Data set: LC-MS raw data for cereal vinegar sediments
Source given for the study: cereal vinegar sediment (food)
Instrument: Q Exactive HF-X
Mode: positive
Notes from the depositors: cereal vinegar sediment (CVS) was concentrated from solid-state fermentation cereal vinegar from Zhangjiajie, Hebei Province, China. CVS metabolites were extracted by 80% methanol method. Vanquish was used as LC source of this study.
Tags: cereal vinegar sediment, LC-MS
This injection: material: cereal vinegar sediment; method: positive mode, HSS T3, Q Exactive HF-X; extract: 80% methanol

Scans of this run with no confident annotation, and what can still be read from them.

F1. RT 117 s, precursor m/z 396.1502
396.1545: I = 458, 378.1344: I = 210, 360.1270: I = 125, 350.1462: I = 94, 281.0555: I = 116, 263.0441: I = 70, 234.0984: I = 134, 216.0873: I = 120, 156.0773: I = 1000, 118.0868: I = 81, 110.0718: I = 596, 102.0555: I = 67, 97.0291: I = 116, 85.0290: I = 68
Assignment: Mass differences fit C6H10O5 to 234.0984, C6H12O6 to 216.0873. Small ions: 156.0773 C6H10N3O2+, 118.0868 C5H12NO2+, 110.0718 C5H8N3+, 102.0555 C4H8NO2+, 97.0291 C5H5O2+, 85.0290 C4H5O2+. Possible markers: 110.0718 (histidine immonium). Formula candidates: C16H22N5O7+ (score 0.11, explains 88%).

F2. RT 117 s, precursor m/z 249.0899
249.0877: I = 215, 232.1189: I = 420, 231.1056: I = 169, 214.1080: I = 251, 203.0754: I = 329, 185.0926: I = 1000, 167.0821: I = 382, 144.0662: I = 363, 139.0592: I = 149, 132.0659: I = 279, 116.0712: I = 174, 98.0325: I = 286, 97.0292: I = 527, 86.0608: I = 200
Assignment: Small ions: 144.0662 C6H10NO3+, 132.0659 C5H10NO3+, 116.0712 C5H10NO2+, 97.0292 C5H5O2+, 86.0608 C4H8NO+.

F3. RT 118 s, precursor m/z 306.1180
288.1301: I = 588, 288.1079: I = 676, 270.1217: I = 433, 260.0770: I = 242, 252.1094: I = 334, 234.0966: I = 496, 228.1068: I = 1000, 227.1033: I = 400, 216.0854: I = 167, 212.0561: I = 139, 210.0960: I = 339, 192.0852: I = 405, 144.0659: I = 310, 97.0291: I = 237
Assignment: Ion formula probably C12H20NO8+. This ion alone may not settle the call.

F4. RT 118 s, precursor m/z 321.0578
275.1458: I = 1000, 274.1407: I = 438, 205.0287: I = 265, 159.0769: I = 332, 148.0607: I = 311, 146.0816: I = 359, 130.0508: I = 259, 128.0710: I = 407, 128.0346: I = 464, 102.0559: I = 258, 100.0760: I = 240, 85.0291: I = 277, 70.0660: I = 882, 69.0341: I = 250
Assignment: Small ions: 159.0769 C6H11N2O3+, 130.0508 C5H8NO3+, 128.0346 C5H6NO3+, 102.0559 C4H8NO2+, 100.0760 C5H10NO+, 85.0291 C4H5O2+, 70.0660 C4H8N+, 69.0341 C4H5O+. Possible markers: 70.0660 (proline immonium).

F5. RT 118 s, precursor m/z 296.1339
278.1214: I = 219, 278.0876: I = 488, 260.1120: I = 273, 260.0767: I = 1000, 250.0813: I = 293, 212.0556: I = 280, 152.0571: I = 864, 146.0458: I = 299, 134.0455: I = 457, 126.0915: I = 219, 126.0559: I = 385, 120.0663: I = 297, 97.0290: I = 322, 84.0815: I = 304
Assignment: Ion formula probably C11H22NO8+. Estimated probability 0.65.
Peaks: 84.0815 C5H10N+; 97.0290 C5H5O2+; 120.0663 C4H10NO3+; 126.0559 C6H8NO2+; 126.0915 C7H12NO+; 134.0455 C4H8NO4+; 146.0458 C5H8NO4+; 212.0556 C9H10NO5+

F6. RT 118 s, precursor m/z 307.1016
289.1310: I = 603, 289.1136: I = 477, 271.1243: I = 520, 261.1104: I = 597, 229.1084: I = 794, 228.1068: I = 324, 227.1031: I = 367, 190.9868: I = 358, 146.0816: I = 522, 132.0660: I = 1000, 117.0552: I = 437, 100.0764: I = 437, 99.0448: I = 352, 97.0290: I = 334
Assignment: Small ions: 146.0816 C6H12NO3+, 132.0660 C5H10NO3+, 117.0552 C5H9O3+, 100.0764 C5H10NO+, 99.0448 C5H7O2+, 97.0290 C5H5O2+.

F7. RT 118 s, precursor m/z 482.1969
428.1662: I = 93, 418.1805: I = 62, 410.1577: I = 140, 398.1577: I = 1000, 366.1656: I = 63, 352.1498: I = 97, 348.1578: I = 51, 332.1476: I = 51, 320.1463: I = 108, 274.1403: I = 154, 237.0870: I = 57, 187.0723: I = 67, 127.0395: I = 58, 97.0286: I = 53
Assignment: Mass differences fit C6H10O5 to 320.1463. Small ions: 127.0395 C6H7O3+, 97.0286 C5H5O2+.

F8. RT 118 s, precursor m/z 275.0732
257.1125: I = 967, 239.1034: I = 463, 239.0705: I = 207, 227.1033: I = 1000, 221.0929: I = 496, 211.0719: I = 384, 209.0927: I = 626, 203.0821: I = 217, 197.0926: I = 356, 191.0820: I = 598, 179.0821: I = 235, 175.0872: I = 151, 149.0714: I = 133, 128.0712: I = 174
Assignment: Probably not a sample metabolite as such: calcium adduct ion, CaC9H19N2O3S+. Estimated probability 0.57.

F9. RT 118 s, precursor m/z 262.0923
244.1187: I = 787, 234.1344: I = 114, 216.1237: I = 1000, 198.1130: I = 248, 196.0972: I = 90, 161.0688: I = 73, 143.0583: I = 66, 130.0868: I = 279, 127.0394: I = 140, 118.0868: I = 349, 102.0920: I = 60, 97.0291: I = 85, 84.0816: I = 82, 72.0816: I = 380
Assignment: Small ions: 130.0868 C6H12NO2+, 127.0394 C6H7O3+, 118.0868 C5H12NO2+, 102.0920 C5H12NO+, 97.0291 C5H5O2+, 84.0816 C5H10N+, 72.0816 C4H10N+.

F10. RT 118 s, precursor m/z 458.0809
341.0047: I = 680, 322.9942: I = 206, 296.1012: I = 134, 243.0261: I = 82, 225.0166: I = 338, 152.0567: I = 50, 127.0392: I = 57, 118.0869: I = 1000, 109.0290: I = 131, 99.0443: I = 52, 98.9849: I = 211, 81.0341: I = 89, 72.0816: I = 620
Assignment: Small ions: 127.0392 C6H7O3+, 118.0869 C5H12NO2+, 109.0290 C6H5O2+, 99.0443 C5H7O2+, 81.0341 C5H5O+, 72.0816 C4H10N+. Formula candidates: C13H21N3O13P+ (score 0.14, explains 90%).

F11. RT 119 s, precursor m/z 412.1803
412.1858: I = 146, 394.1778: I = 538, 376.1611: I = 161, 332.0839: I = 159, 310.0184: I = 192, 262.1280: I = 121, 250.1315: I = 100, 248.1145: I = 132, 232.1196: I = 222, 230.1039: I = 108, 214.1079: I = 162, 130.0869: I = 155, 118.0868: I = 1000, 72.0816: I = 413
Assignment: C16H30NO11+; most likely C16H29NO11 as [M+H]+. No structure assigned. Estimated probability 0.82.
Peaks: 72.0816 C4H10N+; 118.0868 C5H12NO2+; 130.0869 C6H12NO2+; 214.1079 C10H16NO4+; 230.1039 C10H16NO5+; 232.1196 C10H18NO5+; 248.1145 C10H18NO6+; 376.1611 C16H26NO9+; 412.1858 precursor

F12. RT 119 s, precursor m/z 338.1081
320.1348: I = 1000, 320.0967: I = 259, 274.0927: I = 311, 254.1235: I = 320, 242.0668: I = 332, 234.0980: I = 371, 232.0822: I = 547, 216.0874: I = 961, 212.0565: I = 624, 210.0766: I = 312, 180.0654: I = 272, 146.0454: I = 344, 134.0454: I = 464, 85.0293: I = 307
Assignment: C12H20NO10+; most likely C12H19NO10 as [M+H]+. No structure assigned. Class: Carboxylic acids and derivatives. Estimated probability 0.98.
Peaks: 85.0293 C4H5O2+; 134.0454 C4H8NO4+; 146.0454 C5H8NO4+; 180.0654 C9H10NO3+; 210.0766 C10H12NO4+; 212.0565 C9H10NO5+; 216.0874 C9H14NO5+; 232.0822 C9H14NO6+; 234.0980 C9H16NO6+; 242.0668 C10H12NO6+; 274.0927 C11H16NO7+

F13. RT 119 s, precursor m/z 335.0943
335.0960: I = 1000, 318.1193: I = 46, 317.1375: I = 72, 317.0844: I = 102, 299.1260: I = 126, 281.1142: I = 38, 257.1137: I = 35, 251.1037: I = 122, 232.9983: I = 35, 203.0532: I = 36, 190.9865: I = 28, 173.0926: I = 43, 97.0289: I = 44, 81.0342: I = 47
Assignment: Probably not a sample metabolite as such: calcium adduct ion, CaC11H23N2O5S+. Estimated probability 0.53.

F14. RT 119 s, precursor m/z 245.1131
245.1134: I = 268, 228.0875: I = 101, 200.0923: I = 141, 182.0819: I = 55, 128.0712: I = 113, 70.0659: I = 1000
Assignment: Tentatively Prolylglutamic acid, O=C(O)CCC(NC(=O)C1CCCN1)C(=O)O or a related isomer (C10H16N2O5, [M+H]+). Class: Carboxylic acids and derivatives. Estimated probability 0.51.
Peaks: 70.0659 C4H8N+; 128.0712 C6H10NO2+; 182.0819 C9H12NO3+; 200.0923 C9H14NO4+; 228.0875 C10H14NO5+; 245.1134 precursor
Ranked candidates for C10H16N2O5 [M+H]+: 0.27 Prolylglutamic acid, O=C(O)CCC(NC(=O)C1CCCN1)C(=O)O; 0.73 not listed

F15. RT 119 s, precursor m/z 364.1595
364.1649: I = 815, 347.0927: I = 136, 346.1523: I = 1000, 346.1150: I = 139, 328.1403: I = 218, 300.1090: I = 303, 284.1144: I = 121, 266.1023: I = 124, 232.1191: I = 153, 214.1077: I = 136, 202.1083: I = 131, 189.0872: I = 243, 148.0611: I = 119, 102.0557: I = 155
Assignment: Mass differences fit 2 H2O to 328.1403, C5H8O4 to 232.1191, C6H10O5 to 202.1083. Small ions: 148.0611 C5H10NO4+, 102.0557 C4H8NO2+.

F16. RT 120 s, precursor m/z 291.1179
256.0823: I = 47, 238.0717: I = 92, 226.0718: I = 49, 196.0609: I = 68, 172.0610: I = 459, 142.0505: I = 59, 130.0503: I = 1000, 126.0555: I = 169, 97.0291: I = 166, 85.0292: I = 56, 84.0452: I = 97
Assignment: Small ions: 142.0505 C6H8NO3+, 130.0503 C5H8NO3+, 126.0555 C6H8NO2+, 97.0291 C5H5O2+, 85.0292 C4H5O2+, 84.0452 C4H6NO+.

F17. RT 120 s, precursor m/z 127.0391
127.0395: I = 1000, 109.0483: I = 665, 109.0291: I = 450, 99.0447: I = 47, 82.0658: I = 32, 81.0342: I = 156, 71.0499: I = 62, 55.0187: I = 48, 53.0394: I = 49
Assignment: The ion is C6H7O3+.

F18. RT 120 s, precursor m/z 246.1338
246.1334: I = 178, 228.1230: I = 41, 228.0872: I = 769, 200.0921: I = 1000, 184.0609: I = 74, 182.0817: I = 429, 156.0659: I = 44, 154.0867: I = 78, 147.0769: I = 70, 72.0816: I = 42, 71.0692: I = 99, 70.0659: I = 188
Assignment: C11H20NO5+; most likely C11H19NO5 as [M+H]+. No structure assigned. Class: Carboxylic acids and derivatives. Estimated probability 0.85.
Peaks: 70.0659 C4H8N+; 72.0816 C4H10N+; 154.0867 C8H12NO2+; 156.0659 C7H10NO3+; 182.0817 C9H12NO3+; 184.0609 C8H10NO4+; 200.0921 C9H14NO4+; 246.1334 precursor

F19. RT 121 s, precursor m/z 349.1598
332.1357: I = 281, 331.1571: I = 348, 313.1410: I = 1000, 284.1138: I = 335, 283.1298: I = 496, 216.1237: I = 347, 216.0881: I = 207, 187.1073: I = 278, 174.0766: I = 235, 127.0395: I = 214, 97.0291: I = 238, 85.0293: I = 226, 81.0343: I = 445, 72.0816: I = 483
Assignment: Ion formula probably C14H25N2O8+. This ion alone may not settle the call. Estimated probability 0.85.
Peaks: 72.0816 C4H10N+; 81.0343 C5H5O+; 85.0293 C4H5O2+; 97.0291 C5H5O2+; 127.0395 C6H7O3+; 174.0766 C7H12NO4+; 216.0881 C9H14NO5+; 216.1237 C10H18NO4+; 283.1298 C13H19N2O5+; 284.1138 C13H18NO6+; 313.1410 C14H21N2O6+; 332.1357 C14H22NO8+

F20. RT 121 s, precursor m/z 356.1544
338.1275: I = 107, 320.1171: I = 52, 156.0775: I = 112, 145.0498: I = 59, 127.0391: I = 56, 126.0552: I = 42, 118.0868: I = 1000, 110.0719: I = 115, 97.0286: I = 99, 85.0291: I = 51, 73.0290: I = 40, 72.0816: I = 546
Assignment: Small ions: 156.0775 C6H10N3O2+, 127.0391 C6H7O3+, 118.0868 C5H12NO2+, 110.0719 C5H8N3+, 97.0286 C5H5O2+, 85.0291 C4H5O2+, 72.0816 C4H10N+.

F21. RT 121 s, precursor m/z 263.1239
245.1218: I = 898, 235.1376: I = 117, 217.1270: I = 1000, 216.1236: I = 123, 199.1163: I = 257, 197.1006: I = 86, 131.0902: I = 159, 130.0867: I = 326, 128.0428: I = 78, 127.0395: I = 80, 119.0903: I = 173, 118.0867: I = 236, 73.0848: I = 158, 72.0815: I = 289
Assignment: Small ions: 130.0867 C6H12NO2+, 127.0395 C6H7O3+, 118.0867 C5H12NO2+, 72.0815 C4H10N+.

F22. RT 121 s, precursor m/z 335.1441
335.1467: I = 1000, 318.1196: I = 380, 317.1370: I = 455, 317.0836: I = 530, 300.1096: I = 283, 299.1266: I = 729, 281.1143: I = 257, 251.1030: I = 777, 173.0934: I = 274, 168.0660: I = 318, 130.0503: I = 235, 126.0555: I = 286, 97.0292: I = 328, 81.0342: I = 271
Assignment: C13H23N2O8+; most likely C13H22N2O8 as [M+H]+. No structure assigned. Estimated probability 0.74.
Peaks: 81.0342 C5H5O+; 97.0292 C5H5O2+; 126.0555 C6H8NO2+; 130.0503 C5H8NO3+; 168.0660 C8H10NO3+; 173.0934 C7H13N2O3+; 251.1030 C12H15N2O4+; 281.1143 C13H17N2O5+; 300.1096 C13H18NO7+; 318.1196 C13H20NO8+; 335.1467 precursor
Ranked candidates for C13H22N2O8 [M+H]+: 0.38 5,7-Di-N-acetyl-legionaminic acid, CC(=O)NC(C(C)O)C1OC(O)(C(=O)O)CC(O)C1NC(C)=O; 0.07 5,7-diacetamido-4,6,8-trihydroxy-2-oxononanoic acid, CC(=O)NC(C(C)O)C(O)C(NC(C)=O)C(O)CC(=O)C(=O)O; 0.03 CC(=O)NC1C(OC2CNC(C(=O)O)C2)OC(CO)C(O)C1O; 0.52 not listed

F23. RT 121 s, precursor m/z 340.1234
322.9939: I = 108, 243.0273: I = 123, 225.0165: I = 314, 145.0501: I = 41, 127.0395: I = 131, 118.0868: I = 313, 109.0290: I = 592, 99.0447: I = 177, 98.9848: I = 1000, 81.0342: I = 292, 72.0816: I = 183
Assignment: Small ions: 127.0395 C6H7O3+, 118.0868 C5H12NO2+, 109.0290 C6H5O2+, 99.0447 C5H7O2+, 81.0342 C5H5O+, 72.0816 C4H10N+.

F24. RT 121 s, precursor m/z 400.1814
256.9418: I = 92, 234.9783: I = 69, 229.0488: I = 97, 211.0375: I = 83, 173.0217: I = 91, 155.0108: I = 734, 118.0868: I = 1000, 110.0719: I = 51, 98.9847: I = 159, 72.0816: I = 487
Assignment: Small ions: 118.0868 C5H12NO2+, 110.0719 C5H8N3+, 72.0816 C4H10N+.

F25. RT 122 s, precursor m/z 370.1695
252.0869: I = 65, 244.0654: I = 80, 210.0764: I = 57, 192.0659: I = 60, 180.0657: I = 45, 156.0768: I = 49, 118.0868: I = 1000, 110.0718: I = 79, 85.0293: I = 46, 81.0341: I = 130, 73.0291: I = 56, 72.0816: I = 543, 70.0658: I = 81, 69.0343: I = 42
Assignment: Small ions: 118.0868 C5H12NO2+, 110.0718 C5H8N3+, 81.0341 C5H5O+, 73.0291 C3H5O2+, 72.0816 C4H10N+, 70.0658 C4H8N+. Formula candidates: C14H28NO10+ (score 0.22, explains 79%).

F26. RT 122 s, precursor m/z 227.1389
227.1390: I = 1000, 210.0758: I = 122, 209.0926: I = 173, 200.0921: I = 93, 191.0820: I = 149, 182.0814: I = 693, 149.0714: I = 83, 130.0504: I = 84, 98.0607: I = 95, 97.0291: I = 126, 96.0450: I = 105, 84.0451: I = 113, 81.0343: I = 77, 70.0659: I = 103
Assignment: Ion formula probably C11H19N2O3+. Estimated probability 0.52.
Peaks: 70.0659 C4H8N+; 81.0343 C5H5O+; 84.0451 C4H6NO+; 96.0450 C5H6NO+; 97.0291 C5H5O2+; 98.0607 C5H8NO+; 130.0504 C5H8NO3+; 149.0714 C8H9N2O+; 182.0814 C9H12NO3+; 227.1390 precursor

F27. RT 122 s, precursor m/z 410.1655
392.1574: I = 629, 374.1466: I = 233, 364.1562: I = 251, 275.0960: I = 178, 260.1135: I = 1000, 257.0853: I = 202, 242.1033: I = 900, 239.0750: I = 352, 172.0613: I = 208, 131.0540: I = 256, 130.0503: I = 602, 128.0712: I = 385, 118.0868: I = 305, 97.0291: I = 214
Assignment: C16H28NO11+; most likely C16H27NO11 as [M+H]+. No structure assigned. Estimated probability 0.83.
Peaks: 97.0291 C5H5O2+; 118.0868 C5H12NO2+; 128.0712 C6H10NO2+; 130.0503 C5H8NO3+; 172.0613 C7H10NO4+; 242.1033 C11H16NO5+; 260.1135 C11H18NO6+; 374.1466 C16H24NO9+; 392.1574 C16H26NO10+

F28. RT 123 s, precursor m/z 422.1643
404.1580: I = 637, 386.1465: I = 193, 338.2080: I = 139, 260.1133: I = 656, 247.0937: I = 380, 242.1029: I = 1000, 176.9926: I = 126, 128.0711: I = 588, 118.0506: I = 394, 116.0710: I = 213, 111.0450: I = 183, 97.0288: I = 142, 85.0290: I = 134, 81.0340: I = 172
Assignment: Mass differences fit C6H10O5 to 260.1133, C6H12O6 to 242.1029. Small ions: 128.0711 C6H10NO2+, 118.0506 C4H8NO3+, 116.0710 C5H10NO2+, 111.0450 C6H7O2+, 97.0288 C5H5O2+, 85.0290 C4H5O2+, 81.0340 C5H5O+.

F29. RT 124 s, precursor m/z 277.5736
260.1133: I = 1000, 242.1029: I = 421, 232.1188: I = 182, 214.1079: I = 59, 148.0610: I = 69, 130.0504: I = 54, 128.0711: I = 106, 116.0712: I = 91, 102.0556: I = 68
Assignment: Unknown.
